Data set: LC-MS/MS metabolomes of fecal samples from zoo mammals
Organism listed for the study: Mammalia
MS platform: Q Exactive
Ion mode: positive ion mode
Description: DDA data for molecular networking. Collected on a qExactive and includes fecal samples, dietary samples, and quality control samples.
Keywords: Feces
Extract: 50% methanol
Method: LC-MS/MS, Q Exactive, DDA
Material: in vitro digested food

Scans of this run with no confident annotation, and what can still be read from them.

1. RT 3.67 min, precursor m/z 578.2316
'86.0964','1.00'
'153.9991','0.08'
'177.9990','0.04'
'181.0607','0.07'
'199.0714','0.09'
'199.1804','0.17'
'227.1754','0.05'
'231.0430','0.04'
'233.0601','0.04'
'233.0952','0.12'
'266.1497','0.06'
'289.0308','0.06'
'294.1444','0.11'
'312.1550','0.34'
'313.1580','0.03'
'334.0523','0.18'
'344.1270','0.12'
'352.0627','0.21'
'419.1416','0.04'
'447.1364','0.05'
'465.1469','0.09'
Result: Formula candidates: C31H36N3O6S+ 0.65. The first would be C31H35N3O6S as [M+H]+. If C31H36N3O6S+: assigned ions: 465.1469 C25H25N2O5S+, 447.1364 C25H23N2O4S+, 419.1416 C24H23N2O3S+, 352.0627 C19H14NO4S+, 334.0523 C19H12NO3S+, 312.1550 C14H22N3O5+, 294.1444 C14H20N3O4+, 266.1497 C13H20N3O3+, 233.0601 C16H9O2+, 227.1754 C12H23N2O2+, 199.1804 C11H23N2O+, 199.0714 C8H11N2O4+, 181.0607 C8H9N2O3+, 86.0964 C5H12N+.

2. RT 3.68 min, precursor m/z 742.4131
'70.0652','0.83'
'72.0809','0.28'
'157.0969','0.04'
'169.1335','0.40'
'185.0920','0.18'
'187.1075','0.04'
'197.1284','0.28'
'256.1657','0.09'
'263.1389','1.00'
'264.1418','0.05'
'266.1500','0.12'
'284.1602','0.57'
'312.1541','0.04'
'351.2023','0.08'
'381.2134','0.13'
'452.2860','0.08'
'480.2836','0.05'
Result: Formula candidates: C36H60N3O13+ 0.10. Fragments with one fitting formula: 169.1335 C9H17N2O+, 72.0809 C4H10N+, 70.0652 C4H8N+. Possible markers: 70.0652 (proline immonium).

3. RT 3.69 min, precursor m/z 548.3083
'70.0653','0.52' = C4H8N+
'86.0964','0.28' = C5H12N+
'120.0809','0.24' = C8H10N+
'187.1078','1.00' = C8H15N2O3+
'187.1439','0.37' = C9H19N2O2+
'215.1391','0.25' = C10H19N2O3+
'245.1279','0.05' = C14H17N2O2+
'334.1749','0.05'
Result: Tentative composition C27H42N5O7+. Another ion of the same compound would help confirm this. Confidence 0.66.

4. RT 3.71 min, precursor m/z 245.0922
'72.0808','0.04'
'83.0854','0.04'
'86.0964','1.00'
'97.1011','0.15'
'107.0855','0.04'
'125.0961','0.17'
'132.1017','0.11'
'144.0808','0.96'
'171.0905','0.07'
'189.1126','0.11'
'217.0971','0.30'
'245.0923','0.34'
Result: Tentative composition C13H13N2O3+.

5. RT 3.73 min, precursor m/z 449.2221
'70.0651','0.04'
'86.0964','1.00' = C5H12N+
'104.0527','0.11' = C4H10NS+
'120.0807','0.58' = C8H10N+
'130.0650','0.22' = C9H8N+
'132.0807','0.04'
'141.1019','0.09' = C7H13N2O+
'143.1180','0.03'
'159.0919','0.45' = C10H11N2+
'170.0600','0.34'
'172.1153','0.11' = C9H18NS+
'187.0869','0.25' = C11H11N2O+
'188.0704','0.13' = C11H10NO2+
'199.1806','0.30' = C11H23N2O+
'200.1430','0.22' = C14H18N+
'210.1288','0.03'
'217.1374','0.26' = C10H21N2OS+
'223.1078','0.15' = C11H15N2O3+
'227.1540','0.21' = C15H19N2+
'227.1752','0.09' = C12H23N2O2+
'233.1641','0.13' = C14H21N2O+
'255.1493','0.52'
'263.1433','0.08'
'272.1755','0.69' = C16H22N3O+ loss of C6H11NO3S
'273.1789','0.04'
'296.1974','0.04' = C15H26N3O3+ loss of C7H7NOS
Result: Tentatively CSCCC(NC(=O)C(Cc1c[nH]c2ccccc12)NC(=O)C(N)CC(C)C)C(=O)O or a related isomer (C22H32N4O4S, [M+H]+). Confidence 0.51.

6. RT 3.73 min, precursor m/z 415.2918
'70.0652','0.05' = C4H8N+
'86.0964','1.00' = C5H12N+
'132.1019','0.04'
'143.1179','0.34' = C7H15N2O+
'171.1127','0.18' = C8H15N2O2+
'199.1806','0.03'
'245.1859','0.13' = C12H25N2O3+ loss of C8H14N2O2
Result: Tentatively CC(C)CC(NC(=O)C(CC(C)C)NC(=O)C(NC(=O)C(C)N)C(C)C)C(=O)O or a related isomer (C20H38N4O5, [M+H]+). Confidence 0.51.

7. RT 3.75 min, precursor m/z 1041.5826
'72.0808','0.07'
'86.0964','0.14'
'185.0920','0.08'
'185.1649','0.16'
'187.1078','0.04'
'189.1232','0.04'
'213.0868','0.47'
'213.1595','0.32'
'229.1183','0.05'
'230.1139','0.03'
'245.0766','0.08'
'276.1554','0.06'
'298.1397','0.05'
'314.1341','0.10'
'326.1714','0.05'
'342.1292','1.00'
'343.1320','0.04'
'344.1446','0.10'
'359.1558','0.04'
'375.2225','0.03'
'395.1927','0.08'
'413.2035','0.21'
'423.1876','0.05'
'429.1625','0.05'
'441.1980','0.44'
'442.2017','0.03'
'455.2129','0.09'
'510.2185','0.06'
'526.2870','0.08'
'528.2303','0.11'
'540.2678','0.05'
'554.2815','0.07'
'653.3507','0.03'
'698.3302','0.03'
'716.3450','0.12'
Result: Fragments with one fitting formula: 86.0964 C5H12N+, 72.0808 C4H10N+.

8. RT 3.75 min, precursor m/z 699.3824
'70.0652','0.55' = C4H8N+
'86.0964','0.20' = C5H12N+
'130.0651','0.08' = C9H8N+
'159.0916','0.57' = C10H11N2+
'170.0601','0.06' = C11H8NO+
'183.1491','1.00' = C10H19N2O+
'189.1231','0.18' = C8H17N2O3+
'198.1270','0.06' = C14H16N+
'200.1387','0.05' = C9H18N3O2+
'201.1026','0.04'
'211.1439','0.75' = C11H19N2O2+
'214.0973','0.28' = C12H12N3O+
'273.1339','0.04'
'284.1027','0.95' = C15H14N3O3+
'285.1065','0.04'
'286.1758','0.83' = C13H24N3O4+
'287.1794','0.04'
'301.1291','0.94'
'302.1325','0.04'
'352.1652','0.10' = C20H22N3O3+
'369.1921','0.06' = C20H25N4O3+
'397.1850','0.04'
'399.2604','0.03'
'414.2130','0.04'
Result: Tentative composition C34H51N8O8+. Confidence 0.58.

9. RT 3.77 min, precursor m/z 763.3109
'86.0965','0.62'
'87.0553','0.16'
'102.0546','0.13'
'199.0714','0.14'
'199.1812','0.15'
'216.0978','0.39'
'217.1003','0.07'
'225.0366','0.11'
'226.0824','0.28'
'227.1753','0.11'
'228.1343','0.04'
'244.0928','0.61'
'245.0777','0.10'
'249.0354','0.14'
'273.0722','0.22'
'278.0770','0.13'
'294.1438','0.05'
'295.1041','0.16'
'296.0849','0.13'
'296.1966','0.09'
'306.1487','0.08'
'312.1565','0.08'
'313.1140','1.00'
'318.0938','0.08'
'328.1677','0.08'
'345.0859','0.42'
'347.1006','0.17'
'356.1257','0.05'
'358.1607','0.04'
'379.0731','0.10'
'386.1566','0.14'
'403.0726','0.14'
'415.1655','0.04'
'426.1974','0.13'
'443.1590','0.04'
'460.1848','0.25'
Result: Fragments with one fitting formula: 102.0546 C4H8NO2+, 87.0553 C3H7N2O+, 86.0965 C5H12N+. Possible markers: 86.0965 (leucine or isoleucine immonium).

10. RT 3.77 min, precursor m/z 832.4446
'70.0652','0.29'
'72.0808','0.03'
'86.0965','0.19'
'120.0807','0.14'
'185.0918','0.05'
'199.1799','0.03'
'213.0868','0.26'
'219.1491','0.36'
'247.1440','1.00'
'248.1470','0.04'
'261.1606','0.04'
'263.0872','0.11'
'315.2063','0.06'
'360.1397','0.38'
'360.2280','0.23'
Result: Fragments with one fitting formula: 120.0807 C8H10N+, 86.0965 C5H12N+, 70.0652 C4H8N+. Possible markers: 86.0965 (leucine or isoleucine immonium), 70.0652 (proline immonium).

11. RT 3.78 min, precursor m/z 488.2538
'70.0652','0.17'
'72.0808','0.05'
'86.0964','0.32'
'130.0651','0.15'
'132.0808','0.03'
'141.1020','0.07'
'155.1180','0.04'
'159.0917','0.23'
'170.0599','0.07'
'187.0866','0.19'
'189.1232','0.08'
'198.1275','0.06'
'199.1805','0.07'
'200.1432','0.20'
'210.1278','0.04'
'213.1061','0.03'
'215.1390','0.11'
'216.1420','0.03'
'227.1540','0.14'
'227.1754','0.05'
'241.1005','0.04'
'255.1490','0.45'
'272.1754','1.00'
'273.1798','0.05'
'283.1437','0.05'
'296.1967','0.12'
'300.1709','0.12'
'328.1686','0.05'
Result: Formula candidates: C29H34N3O4+ 0.12. Fragments with one fitting formula: 159.0917 C10H11N2+, 141.1020 C7H13N2O+, 130.0651 C9H8N+, 86.0964 C5H12N+, 72.0808 C4H10N+, 70.0652 C4H8N+. Possible markers: 159.0917 (tryptophan immonium), 130.0651 (indole methylene), 86.0964 (leucine or isoleucine immonium).

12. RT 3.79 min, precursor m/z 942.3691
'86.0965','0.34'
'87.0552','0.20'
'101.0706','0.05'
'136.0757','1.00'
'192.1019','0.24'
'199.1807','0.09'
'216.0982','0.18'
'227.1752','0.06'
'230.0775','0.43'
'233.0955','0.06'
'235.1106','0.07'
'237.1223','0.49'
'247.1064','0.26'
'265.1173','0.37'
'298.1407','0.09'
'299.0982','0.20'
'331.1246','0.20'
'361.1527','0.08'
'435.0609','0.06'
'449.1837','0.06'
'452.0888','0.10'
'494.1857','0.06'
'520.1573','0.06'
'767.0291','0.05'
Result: Fragments with one fitting formula: 136.0757 C8H10NO+, 87.0552 C3H7N2O+, 86.0965 C5H12N+. Possible markers: 136.0757 (tyrosine immonium), 86.0965 (leucine or isoleucine immonium).

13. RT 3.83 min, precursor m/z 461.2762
'70.0652','1.00' = C4H8N+
'86.0964','0.27' = C5H12N+
'98.0600','0.05' = C5H8NO+
'104.0709','0.04' = C4H10NO2+
'120.0808','0.56' = C8H10N+
'126.0552','0.06' = C6H8NO2+
'183.1491','0.42' = C10H19N2O+
'211.1440','0.29' = C11H19N2O2+
'217.1334','0.56' = C13H17N2O+
'245.1285','0.46' = C14H17N2O2+
'251.1391','0.34' = C13H19N2O3+
'348.1918','0.26' = C18H26N3O4+ loss of C6H11NO
Result: Tentatively CC(C)CC(C)NC(=O)C(Cc1ccccc1)NC(=O)C1CCCN1C(=O)C(N)CC(=O)O or a related isomer (C24H36N4O5, [M+H]+). Confidence 0.52.

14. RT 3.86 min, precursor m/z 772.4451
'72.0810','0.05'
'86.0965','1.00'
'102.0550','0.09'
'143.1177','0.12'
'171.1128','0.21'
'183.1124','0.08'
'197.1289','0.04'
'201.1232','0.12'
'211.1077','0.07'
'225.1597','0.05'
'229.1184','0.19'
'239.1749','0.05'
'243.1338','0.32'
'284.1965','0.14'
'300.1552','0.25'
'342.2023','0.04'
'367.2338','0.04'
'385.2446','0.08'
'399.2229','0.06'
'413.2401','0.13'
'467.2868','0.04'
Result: Fragments with one fitting formula: 171.1128 C8H15N2O2+, 143.1177 C7H15N2O+, 102.0550 C4H8NO2+, 86.0965 C5H12N+, 72.0810 C4H10N+. Possible markers: 86.0965 (leucine or isoleucine immonium).

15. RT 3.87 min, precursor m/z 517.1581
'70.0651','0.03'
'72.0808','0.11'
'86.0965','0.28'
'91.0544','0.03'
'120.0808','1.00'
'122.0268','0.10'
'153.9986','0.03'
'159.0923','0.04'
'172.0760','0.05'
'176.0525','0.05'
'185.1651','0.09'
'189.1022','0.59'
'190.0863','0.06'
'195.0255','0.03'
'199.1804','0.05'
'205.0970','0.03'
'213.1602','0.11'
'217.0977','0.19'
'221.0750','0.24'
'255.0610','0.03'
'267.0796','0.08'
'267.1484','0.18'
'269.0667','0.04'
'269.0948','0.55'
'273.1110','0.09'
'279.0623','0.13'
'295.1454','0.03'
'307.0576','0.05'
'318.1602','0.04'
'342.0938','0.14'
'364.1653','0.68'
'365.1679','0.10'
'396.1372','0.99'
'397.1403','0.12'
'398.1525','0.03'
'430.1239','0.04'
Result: Fragments with one fitting formula: 120.0808 C8H10N+, 86.0965 C5H12N+, 72.0808 C4H10N+. Possible markers: 120.0808 (phenylalanine immonium), 86.0965 (leucine or isoleucine immonium).

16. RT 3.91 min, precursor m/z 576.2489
'56.0499','0.07' = C3H6N+
'70.0652','1.00' = C4H8N+
'104.0528','0.24' = C4H10NS+
'217.1336','0.04' = C13H17N2O+
'263.1389','0.77' = C14H19N2O3+
'264.1422','0.04'
Result: Tentative composition C27H38N5O7S+. Confidence 0.59.
Possible structures for C27H37N5O7S [M+H]+ (probability): CSCCC(NC(=O)C(C)NC(=O)C1CCC(=O)N1)C(=O)N1CCCC1C(=O)NC(Cc1ccccc1)C(=O)O (in silico), p=11%; CSCCC(NC(=O)C1CCC(=O)N1)C(=O)NC(C)C(=O)N1CCCC1C(=O)NC(Cc1ccccc1)C(=O)O (in silico), p=3%; something else, p=86%
